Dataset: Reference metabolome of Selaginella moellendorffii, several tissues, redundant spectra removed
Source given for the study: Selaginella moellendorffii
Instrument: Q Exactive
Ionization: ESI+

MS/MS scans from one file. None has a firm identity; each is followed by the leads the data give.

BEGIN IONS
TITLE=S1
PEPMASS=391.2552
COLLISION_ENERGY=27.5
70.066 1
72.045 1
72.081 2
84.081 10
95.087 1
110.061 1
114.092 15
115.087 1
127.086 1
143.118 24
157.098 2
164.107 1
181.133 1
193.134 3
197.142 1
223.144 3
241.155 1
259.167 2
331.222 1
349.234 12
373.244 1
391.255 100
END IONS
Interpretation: Best ion formula, uncertain: C17H35N4O6+. (p = 0.58).
Peaks:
- 72.081 C4H10N+
- 84.081 C5H10N+
- 114.092 C6H12NO+
- 143.118 C7H15N2O+
- 157.098 C7H13N2O2+
- 193.134 C11H17N2O+
- 241.155 C12H21N2O3+
- 259.167 C12H23N2O4+
- 331.222 C16H31N2O5+
- 349.234 C16H33N2O6+
- 391.255 C17H35N4O6+ precursor

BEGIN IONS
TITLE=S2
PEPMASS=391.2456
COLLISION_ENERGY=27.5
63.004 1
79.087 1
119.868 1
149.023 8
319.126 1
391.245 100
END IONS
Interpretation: Ion C21H36NaO5+, likely [M+Na]+ of C21H36O5; structure open. (p = 0.79).
Peaks:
- 149.023 C8H5O3+
- 391.245 C21H36NaO5+ precursor
Structure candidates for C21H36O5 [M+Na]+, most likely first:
- CCCCCCCc1ccc(OCCOCCOCCOCCO)cc1 (in silico): 13%
- OCCCCCCCCCc1ccc(OCCOCCOCCO)cc1 (in silico): 6%
- none of these: 81%

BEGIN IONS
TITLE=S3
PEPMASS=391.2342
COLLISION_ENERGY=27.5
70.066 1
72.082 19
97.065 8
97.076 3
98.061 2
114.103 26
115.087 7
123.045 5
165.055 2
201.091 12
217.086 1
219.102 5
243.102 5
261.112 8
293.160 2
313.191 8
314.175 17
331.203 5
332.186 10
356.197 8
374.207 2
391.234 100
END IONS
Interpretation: Ion C20H31N4O4+, likely [M+H]+ of C20H30N4O4; structure open. (p = 0.81).
Peaks:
- 72.082 C4H10N+
- 97.065 C6H9O+
- 97.076 C5H9N2+
- 98.061 C5H8NO+
- 114.103 C5H12N3+
- 115.087 C5H11N2O+
- 123.045 C7H7O2+
- 165.055 C9H9O3+
- 201.091 C13H13O2+
- 219.102 C13H15O3+
- 243.102 C15H15O3+
- 261.112 C15H17O4+
- 313.191 C19H25N2O2+
- 314.175 C19H24NO3+
- 331.203 C19H27N2O3+
- 332.186 C19H26NO4+
- 356.197 C20H26N3O3+
- 374.207 C20H28N3O4+
- 391.234 C20H31N4O4+ precursor

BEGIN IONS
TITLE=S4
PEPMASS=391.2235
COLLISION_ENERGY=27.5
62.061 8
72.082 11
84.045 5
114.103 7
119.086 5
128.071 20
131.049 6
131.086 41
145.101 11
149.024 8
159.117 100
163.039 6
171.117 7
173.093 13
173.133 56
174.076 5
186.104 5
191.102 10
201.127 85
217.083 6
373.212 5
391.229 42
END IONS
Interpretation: Formula candidates: C21H31N2O5+ 0.62. Top candidate: [M+H]+ of C21H30N2O5. If C21H31N2O5+: main product ions: 373.212 C21H29N2O4+, 217.083 C8H13N2O5+, 201.127 C14H17O+, 191.102 C7H15N2O4+, 174.076 C7H12NO4+, 173.133 C13H17+, 173.093 C7H13N2O3+, 171.117 C13H15+, 163.039 C9H7O3+, 159.117 C12H15+, 149.024 C8H5O3+, 145.101 C11H13+, 131.086 C10H11+, 131.049 C9H7O+, 128.071 C6H10NO2+, 119.086 C9H11+, 84.045 C4H6NO+, 72.082 C4H10N+, 62.061 C2H8NO+. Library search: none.

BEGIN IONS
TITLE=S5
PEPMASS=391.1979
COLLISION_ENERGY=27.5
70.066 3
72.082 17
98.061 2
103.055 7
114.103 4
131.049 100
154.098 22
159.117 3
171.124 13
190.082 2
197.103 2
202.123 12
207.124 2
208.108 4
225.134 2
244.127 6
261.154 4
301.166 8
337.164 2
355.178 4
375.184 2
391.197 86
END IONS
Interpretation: Fragments with one fitting formula: 171.124 C7H15N4O+, 154.098 C7H12N3O+, 103.055 C8H7+. Formula candidates: C19H27N4O5+ 0.25. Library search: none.

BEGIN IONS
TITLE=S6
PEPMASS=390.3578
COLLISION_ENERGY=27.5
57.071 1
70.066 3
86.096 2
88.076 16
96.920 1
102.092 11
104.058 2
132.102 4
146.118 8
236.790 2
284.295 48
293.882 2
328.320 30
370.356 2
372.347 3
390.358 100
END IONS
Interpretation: [M+H]+ of C22H47NO4; a weak lead is CCCCCCCCCCCCCCN(CCOCCO)CCOCCO or something close to it. (p = 0.51).
Peaks:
- 70.066 C4H8N+
- 88.076 C4H10NO+
- 102.092 C5H12NO+
- 132.102 C6H14NO2+
- 146.118 C7H16NO2+
- 284.295 C18H38NO+
- 328.320 C20H42NO2+
- 372.347 C22H46NO3+
- 390.358 C22H48NO4+ precursor
Structure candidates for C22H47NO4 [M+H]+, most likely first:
- CCCCCCCCCCCCCCN(CCOCCO)CCOCCO: 51%
- none of these: 49%

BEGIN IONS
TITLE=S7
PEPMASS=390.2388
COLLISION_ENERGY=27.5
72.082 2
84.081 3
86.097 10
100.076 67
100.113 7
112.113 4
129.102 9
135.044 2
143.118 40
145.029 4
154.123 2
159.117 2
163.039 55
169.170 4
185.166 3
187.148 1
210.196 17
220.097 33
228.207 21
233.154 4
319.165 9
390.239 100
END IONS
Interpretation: Ion C21H32N3O4+, likely [M+H]+ of C21H31N3O4; structure open. (p = 0.84).
Peaks:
- 84.081 C5H10N+
- 86.097 C5H12N+
- 100.076 C5H10NO+
- 100.113 C6H14N+
- 112.113 C7H14N+
- 129.102 C6H13N2O+
- 143.118 C7H15N2O+
- 145.029 C9H5O2+
- 163.039 C9H7O3+
- 169.170 C10H21N2+
- 185.166 C10H21N2O+
- 210.196 C12H24N3+
- 220.097 C12H14NO3+
- 228.207 C12H26N3O+
- 233.154 C15H21O2+
- 390.239 C21H32N3O4+ precursor

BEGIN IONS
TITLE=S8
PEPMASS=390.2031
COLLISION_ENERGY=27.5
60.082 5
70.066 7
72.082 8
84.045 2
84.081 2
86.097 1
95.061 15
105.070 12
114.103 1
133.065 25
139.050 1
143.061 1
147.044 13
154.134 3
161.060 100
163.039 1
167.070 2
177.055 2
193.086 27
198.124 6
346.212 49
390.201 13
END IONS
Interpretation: Best ion formula, uncertain: C20H28N3O5+. (p = 0.60).
Peaks:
- 60.082 C3H10N+
- 70.066 C4H8N+
- 72.082 C4H10N+
- 95.061 C5H7N2+
- 105.070 C8H9+
- 133.065 C9H9O+
- 147.044 C9H7O2+
- 161.060 C10H9O2+
- 193.086 C11H13O3+
- 198.124 C9H16N3O2+
- 346.212 C19H28N3O3+
- 390.201 C20H28N3O5+ precursor

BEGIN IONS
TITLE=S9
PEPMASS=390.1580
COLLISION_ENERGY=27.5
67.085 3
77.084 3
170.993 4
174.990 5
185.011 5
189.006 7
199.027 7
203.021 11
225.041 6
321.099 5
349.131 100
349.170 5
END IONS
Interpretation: No confident formula. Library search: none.

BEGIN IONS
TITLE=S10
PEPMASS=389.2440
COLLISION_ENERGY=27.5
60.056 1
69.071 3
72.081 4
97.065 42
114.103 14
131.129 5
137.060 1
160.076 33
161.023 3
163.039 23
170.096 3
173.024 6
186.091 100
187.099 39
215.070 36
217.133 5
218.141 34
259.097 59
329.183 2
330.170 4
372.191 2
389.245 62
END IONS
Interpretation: Best ion formula, uncertain: C22H33N2O4+. (p = 0.58).
Peaks:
- 72.081 C4H10N+
- 97.065 C6H9O+
- 160.076 C10H10NO+
- 163.039 C9H7O3+
- 186.091 C12H12NO+
- 187.099 C12H13NO+•
- 215.070 C13H11O3+
- 217.133 C13H17N2O+
- 218.141 C13H18N2O+•
- 259.097 C15H15O4+
- 389.245 C22H33N2O4+ precursor

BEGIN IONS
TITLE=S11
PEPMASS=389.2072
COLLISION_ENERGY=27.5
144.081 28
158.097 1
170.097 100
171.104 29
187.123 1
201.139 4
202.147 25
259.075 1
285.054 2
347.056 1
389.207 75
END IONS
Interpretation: Best ion formula, uncertain: C21H29N2O5+. (p = 0.73).
Peaks:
- 144.081 C10H10N+
- 170.097 C12H12N+
- 171.104 C12H13N+•
- 201.139 C13H17N2+
- 202.147 C13H18N2+•
- 389.207 C21H29N2O5+ precursor

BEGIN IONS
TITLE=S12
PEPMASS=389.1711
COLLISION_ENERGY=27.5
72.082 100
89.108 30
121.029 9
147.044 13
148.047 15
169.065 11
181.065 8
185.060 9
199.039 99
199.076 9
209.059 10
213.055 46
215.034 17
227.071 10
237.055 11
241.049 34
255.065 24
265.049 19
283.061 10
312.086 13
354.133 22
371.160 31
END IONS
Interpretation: Neutral losses: H2O to 371.160. Fragments with one fitting formula: 89.108 C4H13N2+. No confident formula. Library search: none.

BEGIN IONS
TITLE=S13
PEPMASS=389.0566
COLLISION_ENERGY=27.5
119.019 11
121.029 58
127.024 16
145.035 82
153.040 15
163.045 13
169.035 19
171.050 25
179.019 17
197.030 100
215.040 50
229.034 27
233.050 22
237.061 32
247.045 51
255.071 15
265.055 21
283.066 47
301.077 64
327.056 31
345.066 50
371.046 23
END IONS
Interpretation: Neutral losses: H2O to 371.046, CO2 to 345.066. No confident formula. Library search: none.

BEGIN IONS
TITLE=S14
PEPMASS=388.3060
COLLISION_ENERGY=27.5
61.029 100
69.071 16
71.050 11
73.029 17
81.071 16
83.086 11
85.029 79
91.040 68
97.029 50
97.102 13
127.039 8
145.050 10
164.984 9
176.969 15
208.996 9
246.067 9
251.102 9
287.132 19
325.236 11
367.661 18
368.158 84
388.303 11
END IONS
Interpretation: Best ion formula, uncertain: C21H42NO5+. (p = 0.68).
Peaks:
- 61.029 C2H5O2+
- 69.071 C5H9+
- 71.050 C4H7O+
- 73.029 C3H5O2+
- 81.071 C6H9+
- 83.086 C6H11+
- 85.029 C4H5O2+
- 91.040 C3H7O3+
- 97.029 C5H5O2+
- 97.102 C7H13+
- 127.039 C6H7O3+
- 145.050 C6H9O4+
- 388.303 C21H42NO5+ precursor

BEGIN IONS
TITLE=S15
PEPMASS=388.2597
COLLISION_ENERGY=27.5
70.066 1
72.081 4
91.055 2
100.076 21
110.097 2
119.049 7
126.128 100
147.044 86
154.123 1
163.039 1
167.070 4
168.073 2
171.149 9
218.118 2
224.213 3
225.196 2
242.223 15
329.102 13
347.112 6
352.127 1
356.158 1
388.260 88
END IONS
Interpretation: Ion C22H34N3O3+, likely [M+H]+ of C22H33N3O3; structure open. (p = 0.83).
Peaks:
- 100.076 C5H10NO+
- 119.049 C8H7O+
- 126.128 C8H16N+
- 147.044 C9H7O2+
- 167.070 C9H11O3+
- 171.149 C9H19N2O+
- 242.223 C13H28N3O+
- 388.260 C22H34N3O3+ precursor
